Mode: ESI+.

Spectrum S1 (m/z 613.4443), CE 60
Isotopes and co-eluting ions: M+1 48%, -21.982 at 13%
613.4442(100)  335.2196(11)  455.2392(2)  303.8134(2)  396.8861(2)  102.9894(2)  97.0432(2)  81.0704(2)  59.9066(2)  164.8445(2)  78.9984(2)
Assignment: Tentative composition C36H62NaO6+. This scan alone may not settle the call. Retention time: 683 s.

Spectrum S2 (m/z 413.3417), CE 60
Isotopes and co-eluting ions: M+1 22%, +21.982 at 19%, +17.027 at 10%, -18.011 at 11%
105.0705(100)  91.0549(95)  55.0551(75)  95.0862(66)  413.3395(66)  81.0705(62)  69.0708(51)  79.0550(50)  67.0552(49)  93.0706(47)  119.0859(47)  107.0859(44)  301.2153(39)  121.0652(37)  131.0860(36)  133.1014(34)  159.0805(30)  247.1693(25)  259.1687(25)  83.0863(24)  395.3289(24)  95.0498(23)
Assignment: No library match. No formula scored well. Low-mass fragments fit 131.0860 C10H11+, 121.0652 C8H9O+, 119.0859 C9H11+, 107.0859 C8H11+, 105.0705 C8H9+, 95.0862 C7H11+, 95.0498 C6H7O+, 93.0706 C7H9+, 91.0549 C7H7+, 83.0863 C6H11+, 81.0705 C6H9+, 79.0550 C6H7+. Often a marker: 91.0549 (benzyl or tropylium); isomers are possible. Retention time: 685 s.

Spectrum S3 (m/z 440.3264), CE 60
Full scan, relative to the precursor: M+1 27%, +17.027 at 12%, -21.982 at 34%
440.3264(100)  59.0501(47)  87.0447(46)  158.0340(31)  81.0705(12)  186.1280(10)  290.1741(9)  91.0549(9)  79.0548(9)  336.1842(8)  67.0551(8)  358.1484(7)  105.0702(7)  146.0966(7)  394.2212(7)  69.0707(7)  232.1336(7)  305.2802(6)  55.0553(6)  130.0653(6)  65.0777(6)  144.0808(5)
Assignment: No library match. No formula scored well. Low-mass fragments fit 105.0702 C8H9+, 91.0549 C7H7+, 87.0447 C4H7O2+, 81.0705 C6H9+, 79.0548 C6H7+, 69.0707 C5H9+, 67.0551 C5H7+. Often a marker: 91.0549 (benzyl or tropylium); isomers are possible. Retention time: 687 s.

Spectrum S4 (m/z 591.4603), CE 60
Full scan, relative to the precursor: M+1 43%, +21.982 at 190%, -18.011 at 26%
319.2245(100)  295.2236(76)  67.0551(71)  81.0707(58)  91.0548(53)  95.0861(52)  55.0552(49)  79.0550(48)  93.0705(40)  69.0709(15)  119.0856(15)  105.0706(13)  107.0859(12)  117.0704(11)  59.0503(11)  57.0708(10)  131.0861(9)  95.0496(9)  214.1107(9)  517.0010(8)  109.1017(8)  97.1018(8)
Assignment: Tentative composition C34H64NaO6+. This scan alone may not settle the call. (p = 0.73). Retention time: 687 s.
Peaks:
  55.0552 C4H7+
  57.0708 C4H9+
  59.0503 C3H7O+
  67.0551 C5H7+
  69.0709 C5H9+
  79.0550 C6H7+
  81.0707 C6H9+
  91.0548 C7H7+
  93.0705 C7H9+
  95.0496 C6H7O+
  95.0861 C7H11+
  97.1018 C7H13+
  105.0706 C8H9+
  107.0859 C8H11+
  109.1017 C8H13+
  117.0704 C9H9+
  119.0856 C9H11+
  131.0861 C10H11+

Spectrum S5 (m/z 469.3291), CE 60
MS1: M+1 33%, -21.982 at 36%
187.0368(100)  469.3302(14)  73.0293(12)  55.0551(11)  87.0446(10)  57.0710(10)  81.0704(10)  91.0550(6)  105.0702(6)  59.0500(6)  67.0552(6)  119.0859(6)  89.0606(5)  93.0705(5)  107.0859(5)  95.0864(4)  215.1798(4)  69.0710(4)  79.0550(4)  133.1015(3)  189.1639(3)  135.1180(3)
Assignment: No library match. No formula scored well. Low-mass fragments fit 119.0859 C9H11+, 105.0702 C8H9+, 93.0705 C7H9+, 91.0550 C7H7+, 89.0606 C4H9O2+, 87.0446 C4H7O2+, 81.0704 C6H9+, 73.0293 C3H5O2+, 59.0500 C3H7O+. Retention time: 689 s.

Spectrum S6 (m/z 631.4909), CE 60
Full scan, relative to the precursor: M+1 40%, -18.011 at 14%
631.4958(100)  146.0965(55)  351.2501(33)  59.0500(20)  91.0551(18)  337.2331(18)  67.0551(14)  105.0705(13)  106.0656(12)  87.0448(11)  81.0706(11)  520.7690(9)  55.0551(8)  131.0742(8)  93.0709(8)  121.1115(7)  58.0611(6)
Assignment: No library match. No formula scored well. Low-mass fragments fit 106.0656 C7H8N+, 105.0705 C8H9+, 93.0709 C7H9+, 91.0551 C7H7+, 87.0448 C4H7O2+, 81.0706 C6H9+, 67.0551 C5H7+. Often a marker: 91.0551 (benzyl or tropylium); isomers are possible. Retention time: 691 s.

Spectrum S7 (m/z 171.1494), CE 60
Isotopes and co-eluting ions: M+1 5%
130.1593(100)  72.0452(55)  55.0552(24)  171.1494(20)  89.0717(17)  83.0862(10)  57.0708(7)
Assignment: Tentatively 3-Cyclohexyl-1,1-dimethylurea, CN(C)C(=O)NC1CCCCC1 (C9H18N2O, [M+H]+). (p = 0.52). Retention time: 691 s.
Peaks:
  55.0552 C4H7+
  57.0708 C4H9+
  72.0452 C3H6NO+ (C6H13N lost)
  83.0862 C6H11+ (C3H8N2O lost)
  89.0717 C3H9N2O+ (C6H10 lost)
  171.1494 precursor
Ranked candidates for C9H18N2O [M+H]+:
  3-Cyclohexyl-1,1-dimethylurea, CN(C)C(=O)NC1CCCCC1, p=0.52
  not listed, p=0.48

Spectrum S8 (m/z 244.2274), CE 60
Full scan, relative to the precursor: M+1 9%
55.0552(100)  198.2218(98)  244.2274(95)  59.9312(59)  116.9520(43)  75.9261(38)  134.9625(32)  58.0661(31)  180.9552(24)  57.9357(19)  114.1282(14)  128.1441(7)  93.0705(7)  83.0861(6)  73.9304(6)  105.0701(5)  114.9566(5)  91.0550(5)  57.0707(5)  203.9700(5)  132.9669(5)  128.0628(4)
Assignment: Ion C14H30NO2+, likely [M+H]+ of C14H29NO2; structure open. Likely class: Carboxylic acids and derivatives. (p = 0.73). Retention time: 691 s.
Peaks:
  55.0552 C4H7+
  57.0707 C4H9+
  58.0661 C3H8N+
  83.0861 C6H11+
  91.0550 C7H7+
  93.0705 C7H9+
  105.0701 C8H9+
  114.1282 C7H16N+
  128.1441 C8H18N+
  198.2218 C13H28N+ (CH2O2 lost)
  244.2274 precursor
Ranked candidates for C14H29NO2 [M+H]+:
  CCCCCCCNC(CCCCC)C(=O)O (in silico), p=0.05
  CCCCCCNC(CCCCCC)C(=O)O (in silico), p=0.05
  not listed, p=0.90

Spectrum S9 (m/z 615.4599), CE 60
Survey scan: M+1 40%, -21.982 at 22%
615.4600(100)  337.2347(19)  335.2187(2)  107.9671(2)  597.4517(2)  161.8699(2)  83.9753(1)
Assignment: Tentative composition C36H64NaO6+. This scan alone may not settle the call. Retention time: 695 s.

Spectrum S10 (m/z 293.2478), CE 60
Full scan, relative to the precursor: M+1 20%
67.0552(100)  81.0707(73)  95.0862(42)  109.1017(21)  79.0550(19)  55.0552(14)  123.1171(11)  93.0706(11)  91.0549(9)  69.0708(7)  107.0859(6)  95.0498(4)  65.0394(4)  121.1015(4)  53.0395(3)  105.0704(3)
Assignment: A weak lead: FA 18:3 methyl ester, C19H32O2, [M+H]+. (p = 0.83). Retention time: 697 s.
Peaks:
  55.0552 C4H7+
  67.0552 C5H7+
  69.0708 C5H9+
  79.0550 C6H7+
  81.0707 C6H9+
  91.0549 C7H7+
  93.0706 C7H9+
  95.0862 C7H11+
  107.0859 C8H11+
  109.1017 C8H13+
  123.1171 C9H15+

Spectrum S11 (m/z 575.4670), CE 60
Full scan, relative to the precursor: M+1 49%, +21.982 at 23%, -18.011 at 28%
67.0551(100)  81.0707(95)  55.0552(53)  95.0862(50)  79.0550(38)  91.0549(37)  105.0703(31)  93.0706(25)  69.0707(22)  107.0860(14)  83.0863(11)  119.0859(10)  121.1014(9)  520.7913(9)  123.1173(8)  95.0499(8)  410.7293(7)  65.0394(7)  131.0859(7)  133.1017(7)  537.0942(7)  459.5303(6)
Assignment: Tentative composition C36H63O5+. (p = 0.88). Retention time: 697 s.
Peaks:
  55.0552 C4H7+
  65.0394 C5H5+
  67.0551 C5H7+
  69.0707 C5H9+
  79.0550 C6H7+
  81.0707 C6H9+
  83.0863 C6H11+
  91.0549 C7H7+
  93.0706 C7H9+
  95.0499 C6H7O+
  95.0862 C7H11+
  105.0703 C8H9+
  107.0860 C8H11+
  119.0859 C9H11+
  121.1014 C9H13+
  123.1173 C9H15+
  131.0859 C10H11+
  133.1017 C10H13+

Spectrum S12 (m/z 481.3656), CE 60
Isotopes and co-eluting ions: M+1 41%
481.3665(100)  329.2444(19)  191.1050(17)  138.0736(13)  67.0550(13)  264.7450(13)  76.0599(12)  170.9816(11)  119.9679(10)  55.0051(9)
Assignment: Tentative composition C30H50NaO3+. This scan alone may not settle the call. Retention time: 698 s.

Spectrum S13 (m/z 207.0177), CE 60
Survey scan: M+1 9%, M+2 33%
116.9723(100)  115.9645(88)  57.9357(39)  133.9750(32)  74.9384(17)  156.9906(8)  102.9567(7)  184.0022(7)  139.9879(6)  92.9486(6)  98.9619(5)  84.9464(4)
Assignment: Likely inorganic or metal-containing ion. (p = 0.80). Retention time: 700 s.

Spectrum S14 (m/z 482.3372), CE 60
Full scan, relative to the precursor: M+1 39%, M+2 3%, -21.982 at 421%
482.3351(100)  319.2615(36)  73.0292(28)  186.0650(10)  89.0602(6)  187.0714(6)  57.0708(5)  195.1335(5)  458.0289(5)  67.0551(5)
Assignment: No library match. No formula scored well. Low-mass fragments fit 89.0602 C4H9O2+, 73.0292 C3H5O2+. Often a marker: 89.0602 (polyethylene glycol unit); isomers are possible. Retention time: 702 s.

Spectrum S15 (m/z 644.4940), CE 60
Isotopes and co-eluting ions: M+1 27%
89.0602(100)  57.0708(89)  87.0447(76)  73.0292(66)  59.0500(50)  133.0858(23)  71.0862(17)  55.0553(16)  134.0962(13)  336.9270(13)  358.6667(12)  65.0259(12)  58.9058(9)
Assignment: Ion C32H70NO11+, likely [M+NH4]+ of C32H66O11; structure open. (p = 0.76). Retention time: 702 s.
Peaks:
  55.0553 C4H7+
  57.0708 C4H9+
  59.0500 C3H7O+
  71.0862 C5H11+
  73.0292 C3H5O2+
  87.0447 C4H7O2+
  89.0602 C4H9O2+
  133.0858 C6H13O3+
Ranked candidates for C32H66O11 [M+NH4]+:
  CCCCCCCCCCCCOCCOCCOCCOCCOCCOCCOCCOCCOCCOCCO, p=0.62
  not listed, p=0.38

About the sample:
MS platform: Thermo Q Exactive Orbitrap
Preparation in this study: Feces (100 mg) extracted with 75% methanol, sonicated, centrifuged and filtered; reversed-phase UPLC HSS T3 column, Thermo Q Exactive Orbitrap.
Run details: run type: pooled QC; duration: 2 weeks; material: Feces; chromatography: Reversed phase; ACQUITY UPLC HSS T3 (100 x 2.1mm, 1.8um)
Dataset: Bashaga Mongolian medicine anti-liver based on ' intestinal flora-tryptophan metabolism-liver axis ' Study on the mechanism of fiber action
